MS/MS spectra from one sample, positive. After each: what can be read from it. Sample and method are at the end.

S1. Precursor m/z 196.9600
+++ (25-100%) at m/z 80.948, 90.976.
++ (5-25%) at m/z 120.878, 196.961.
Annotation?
Likely inorganic or metal-containing ion. A better scan would help confirm this. Retention 0.6 min.

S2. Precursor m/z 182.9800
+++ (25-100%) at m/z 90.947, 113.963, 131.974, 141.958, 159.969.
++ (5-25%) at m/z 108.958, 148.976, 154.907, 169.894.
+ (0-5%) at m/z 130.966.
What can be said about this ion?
Likely inorganic or metal-containing ion. Retention 1.4 min.

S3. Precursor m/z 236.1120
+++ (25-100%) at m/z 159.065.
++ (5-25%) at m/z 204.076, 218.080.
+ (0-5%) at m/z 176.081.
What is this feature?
[M+NH4]+ of C9H14O6, probably triacetin, CC(=O)OCC(COC(C)=O)OC(C)=O. Retention 2.0 min.
Structure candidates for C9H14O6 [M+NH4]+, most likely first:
- 0.80 triacetin, CC(=O)OCC(COC(C)=O)OC(C)=O
- 0.04 1,1-diacetyloxypropan-2-yl acetate, CC(=O)OC(C)C(OC(C)=O)OC(C)=O
- 0.16 other
Fragment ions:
- 159.065: C7H11O4+ (loss of C2H7NO2)

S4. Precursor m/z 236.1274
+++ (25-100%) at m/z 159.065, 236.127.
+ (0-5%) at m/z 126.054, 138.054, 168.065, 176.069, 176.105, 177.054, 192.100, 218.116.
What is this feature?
Best ion formula, uncertain: C13H18NO3+. Retention 0.7 min.

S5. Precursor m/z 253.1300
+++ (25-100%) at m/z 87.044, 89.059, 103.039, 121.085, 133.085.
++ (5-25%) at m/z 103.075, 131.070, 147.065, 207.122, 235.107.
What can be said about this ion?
Small ions: 133.085 C6H13O3+, 131.070 C6H11O3+, 121.085 C5H13O3+, 103.075 C5H11O2+, 103.039 C4H7O3+, 89.059 C4H9O2+, 87.044 C4H7O2+. No confident formula. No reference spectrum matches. Retention 2.4 min.

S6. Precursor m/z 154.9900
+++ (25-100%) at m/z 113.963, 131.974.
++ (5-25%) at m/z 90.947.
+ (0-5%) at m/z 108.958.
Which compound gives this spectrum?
Likely inorganic or metal-containing ion. Retention 0.6 min.

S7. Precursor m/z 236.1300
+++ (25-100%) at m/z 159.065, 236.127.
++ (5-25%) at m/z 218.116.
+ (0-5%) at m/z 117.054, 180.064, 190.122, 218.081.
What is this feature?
Likely formula C13H17NO3 ([M+H]+, ion C13H18NO3+). Retention 1.1 min.

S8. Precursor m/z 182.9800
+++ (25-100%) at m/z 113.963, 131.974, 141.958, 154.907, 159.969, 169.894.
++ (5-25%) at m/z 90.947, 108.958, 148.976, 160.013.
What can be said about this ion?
Likely inorganic or metal-containing ion. Retention 0.8 min.

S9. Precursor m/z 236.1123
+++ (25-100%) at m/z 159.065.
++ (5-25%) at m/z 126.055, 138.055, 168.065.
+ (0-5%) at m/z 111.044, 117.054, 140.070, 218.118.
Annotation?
Likely formula C9H17NO6 ([M+H]+, ion C9H18NO6+). Retention 0.7 min.
Fragment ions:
- 111.044: C6H7O2+
- 117.054: C5H9O3+
- 126.055: C6H8NO2+
- 138.055: C7H8NO2+ (loss of C2H10O4)
- 140.070: C7H10NO2+ (loss of C2H8O4)
- 159.065: C7H11O4+ (loss of C2H7NO2)
- 168.065: C8H10NO3+ (loss of CH8O3)

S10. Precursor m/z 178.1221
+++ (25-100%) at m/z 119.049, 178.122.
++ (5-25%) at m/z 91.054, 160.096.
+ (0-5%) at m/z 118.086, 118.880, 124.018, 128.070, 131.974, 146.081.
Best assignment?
Composition C11H16NO+; not identified further. A better scan would help confirm this. Retention 0.7 min.
Fragment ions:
- 91.054: C7H7+ (loss of C4H9NO)
- 119.049: C8H7O+ (loss of C3H9N)
- 178.122: C11H16NO+ precursor

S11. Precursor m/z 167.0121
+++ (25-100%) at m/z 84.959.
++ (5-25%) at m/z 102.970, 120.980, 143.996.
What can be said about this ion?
Likely inorganic or metal-containing ion. Retention 1.4 min.

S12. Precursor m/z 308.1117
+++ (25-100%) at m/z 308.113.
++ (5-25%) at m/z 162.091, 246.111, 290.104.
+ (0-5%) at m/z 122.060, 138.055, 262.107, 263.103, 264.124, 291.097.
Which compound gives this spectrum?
Likely formula C15H17NO6 ([M+H]+, ion C15H18NO6+). Retention 0.9 min.
Structure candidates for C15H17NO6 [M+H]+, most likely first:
- 0.48 CCC1(O)C(=O)OCc2c1cc1n(c2=O)CCC12OCCO2
- 0.52 other
Fragment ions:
- 122.060: C7H8NO+
- 138.055: C7H8NO2+
- 162.091: C10H12NO+
- 246.111: C14H16NO3+ (loss of CH2O3)
- 308.113: C15H18NO6+ precursor

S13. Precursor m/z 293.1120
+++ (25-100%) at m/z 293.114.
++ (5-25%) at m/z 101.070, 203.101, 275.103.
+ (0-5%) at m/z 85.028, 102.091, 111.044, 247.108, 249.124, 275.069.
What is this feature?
Likely formula C14H16N2O5 ([M+H]+, ion C14H17N2O5+). Retention 0.9 min.

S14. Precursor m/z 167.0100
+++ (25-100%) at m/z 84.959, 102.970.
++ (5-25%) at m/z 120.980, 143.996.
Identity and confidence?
Likely calcium adduct ion: CaC3H8N2O2Na+. Retention 2.3 min.

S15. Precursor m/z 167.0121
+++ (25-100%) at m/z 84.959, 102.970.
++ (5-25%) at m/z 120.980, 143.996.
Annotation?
Likely inorganic or metal-containing ion. Retention 2.7 min.

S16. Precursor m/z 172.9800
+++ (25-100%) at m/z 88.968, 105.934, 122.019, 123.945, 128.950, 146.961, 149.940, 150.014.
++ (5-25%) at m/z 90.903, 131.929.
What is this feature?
Likely inorganic or metal-containing ion. Retention 0.8 min.

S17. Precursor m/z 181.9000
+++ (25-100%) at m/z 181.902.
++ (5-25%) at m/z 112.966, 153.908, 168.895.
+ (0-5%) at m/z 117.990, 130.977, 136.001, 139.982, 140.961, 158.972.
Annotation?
Likely inorganic or metal-containing ion. Retention 0.6 min.

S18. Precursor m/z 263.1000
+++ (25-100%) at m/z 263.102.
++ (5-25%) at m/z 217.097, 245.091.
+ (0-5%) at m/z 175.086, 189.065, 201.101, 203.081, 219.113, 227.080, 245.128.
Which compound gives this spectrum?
Neutral losses: 2 H2O to 227.080. No confident formula. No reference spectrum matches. Retention 1.2 min.

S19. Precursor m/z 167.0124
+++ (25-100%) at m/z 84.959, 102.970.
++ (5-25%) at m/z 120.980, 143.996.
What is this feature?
Likely inorganic or metal-containing ion. Retention 0.7 min.

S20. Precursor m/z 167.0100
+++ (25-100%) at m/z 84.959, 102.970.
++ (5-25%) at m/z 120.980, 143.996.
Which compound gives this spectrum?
Likely calcium adduct ion: CaC3H8N2O2Na+. Retention 1.3 min.

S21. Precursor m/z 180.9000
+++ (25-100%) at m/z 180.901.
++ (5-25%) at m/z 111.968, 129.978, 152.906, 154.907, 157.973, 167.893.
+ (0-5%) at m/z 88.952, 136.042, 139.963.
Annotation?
Likely inorganic or metal-containing ion. Retention 0.6 min.

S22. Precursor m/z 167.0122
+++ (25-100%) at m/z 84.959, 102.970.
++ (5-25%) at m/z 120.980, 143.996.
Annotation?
Likely inorganic or metal-containing ion. Retention 2.1 min.

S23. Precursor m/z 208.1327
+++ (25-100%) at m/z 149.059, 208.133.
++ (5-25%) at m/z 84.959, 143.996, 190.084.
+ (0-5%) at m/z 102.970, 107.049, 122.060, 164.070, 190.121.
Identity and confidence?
Composition C12H18NO2+; not identified further. A better scan would help confirm this. Retention 0.7 min.
Fragment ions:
- 107.049: C7H7O+
- 122.060: C7H8NO+ (loss of C5H10O)
- 149.059: C9H9O2+ (loss of C3H9N)
- 164.070: C9H10NO2+ (loss of C3H8)
- 190.121: C12H16NO+ (loss of H2O)
- 208.133: C12H18NO2+ precursor

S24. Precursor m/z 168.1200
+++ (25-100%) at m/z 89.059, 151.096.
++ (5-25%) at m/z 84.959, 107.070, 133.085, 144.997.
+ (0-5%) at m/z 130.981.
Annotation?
No confident formula. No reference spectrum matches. Retention 1.0 min.

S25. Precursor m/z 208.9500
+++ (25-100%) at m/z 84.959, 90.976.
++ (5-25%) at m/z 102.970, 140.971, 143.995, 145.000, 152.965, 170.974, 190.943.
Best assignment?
Likely inorganic or metal-containing ion. Retention 0.6 min.

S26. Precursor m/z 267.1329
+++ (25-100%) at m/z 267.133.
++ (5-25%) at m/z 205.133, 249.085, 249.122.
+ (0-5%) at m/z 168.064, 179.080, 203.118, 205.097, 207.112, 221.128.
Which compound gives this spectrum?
Likely formula C13H18N2O4 ([M+H]+, ion C13H19N2O4+). Retention 1.2 min.
Fragment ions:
- 168.064: C8H10NO3+ (loss of C5H9NO)
- 179.080: C9H11N2O2+ (loss of C4H8O2)
- 203.118: C12H15N2O+ (loss of CH2O2 + H2O)
- 205.097: C11H13N2O2+ (loss of C2H6O2)
- 205.133: C12H17N2O+ (loss of CH2O3)
- 207.112: C11H15N2O2+ (loss of C2H4O2)
- 221.128: C12H17N2O2+ (loss of CH2O2)
- 249.122: C13H17N2O3+ (loss of H2O)
- 267.133: C13H19N2O4+ precursor

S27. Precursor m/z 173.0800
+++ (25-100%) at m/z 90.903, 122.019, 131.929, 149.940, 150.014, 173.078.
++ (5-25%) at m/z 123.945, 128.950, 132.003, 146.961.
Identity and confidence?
Likely inorganic or metal-containing ion. A better scan would help confirm this. Retention 0.7 min.

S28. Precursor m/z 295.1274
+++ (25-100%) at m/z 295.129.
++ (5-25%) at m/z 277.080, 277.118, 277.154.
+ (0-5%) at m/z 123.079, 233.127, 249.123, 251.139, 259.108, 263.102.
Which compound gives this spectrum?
Composition C14H19N2O5+; not identified further. Retention 1.2 min.

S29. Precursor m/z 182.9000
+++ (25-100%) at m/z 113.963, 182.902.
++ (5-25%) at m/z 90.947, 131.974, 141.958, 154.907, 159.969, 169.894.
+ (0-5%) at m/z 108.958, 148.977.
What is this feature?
Likely inorganic or metal-containing ion. Retention 0.7 min.

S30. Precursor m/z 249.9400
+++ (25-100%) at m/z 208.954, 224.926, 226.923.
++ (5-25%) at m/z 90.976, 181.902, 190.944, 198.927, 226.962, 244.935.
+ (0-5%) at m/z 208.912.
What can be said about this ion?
Likely inorganic or metal-containing ion. Retention 0.6 min.

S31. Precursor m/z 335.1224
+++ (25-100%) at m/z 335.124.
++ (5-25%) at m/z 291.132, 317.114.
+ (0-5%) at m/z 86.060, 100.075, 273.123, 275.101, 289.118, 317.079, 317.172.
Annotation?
Likely formula C16H18N2O6 ([M+H]+, ion C16H19N2O6+). Retention 0.9 min.
Structure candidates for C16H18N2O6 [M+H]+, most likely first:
- 0.14 CC(C)Cc1ccc([N+](=O)[O-])c2[nH]c(C(=O)O)c(CCC(=O)O)c12
- 0.04 CC(C)Cc1cc([N+](=O)[O-])c2[nH]c(C(=O)O)c(CCC(=O)O)c2c1
- 0.82 other
Fragment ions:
- 86.060: C4H8NO+
- 100.075: C5H10NO+
- 273.123: C15H17N2O3+ (loss of CH2O3)
- 275.101: C14H15N2O4+ (loss of C2H4O2)
- 289.118: C15H17N2O4+ (loss of CH2O2)
- 291.132: C15H19N2O4+ (loss of CO2)
- 335.124: C16H19N2O6+ precursor

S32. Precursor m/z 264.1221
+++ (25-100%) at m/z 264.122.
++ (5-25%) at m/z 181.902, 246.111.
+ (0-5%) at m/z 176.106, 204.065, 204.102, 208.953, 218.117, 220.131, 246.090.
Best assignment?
Best ion formula, uncertain: C14H18NO4+. Retention 0.7 min.

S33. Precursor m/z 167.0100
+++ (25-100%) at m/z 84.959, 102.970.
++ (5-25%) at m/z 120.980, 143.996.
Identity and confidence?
Likely calcium adduct ion: CaC3H8N2O2Na+. Retention 2.0 min.

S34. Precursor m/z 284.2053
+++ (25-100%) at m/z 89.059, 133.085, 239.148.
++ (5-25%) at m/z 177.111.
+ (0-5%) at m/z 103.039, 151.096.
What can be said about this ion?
[M+NH4]+ of C12H26O6; best candidate, uncertain: 3,6,9,12,15-Pentaoxaheptadecan-1-ol, CCOCCOCCOCCOCCOCCO. Likely class: Organooxygen compounds. Retention 2.3 min.
Structure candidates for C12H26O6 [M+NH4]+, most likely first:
- 0.54 3,6,9,12,15-Pentaoxaheptadecan-1-ol, CCOCCOCCOCCOCCOCCO
- 0.46 other
Fragment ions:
- 89.059: C4H9O2+
- 103.039: C4H7O3+
- 133.085: C6H13O3+
- 151.096: C6H15O4+
- 239.148: C10H23O6+ (loss of C2H7N)

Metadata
Source given for the study: environmental samples
Acquired on: Q Exactive
Material: soil dissolved organic matter
Method: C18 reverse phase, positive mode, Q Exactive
Setting: Amazon rain-forest soil
Extract: solid phase extraction (PPL), methanol
Dataset: Soil DOM
Keywords: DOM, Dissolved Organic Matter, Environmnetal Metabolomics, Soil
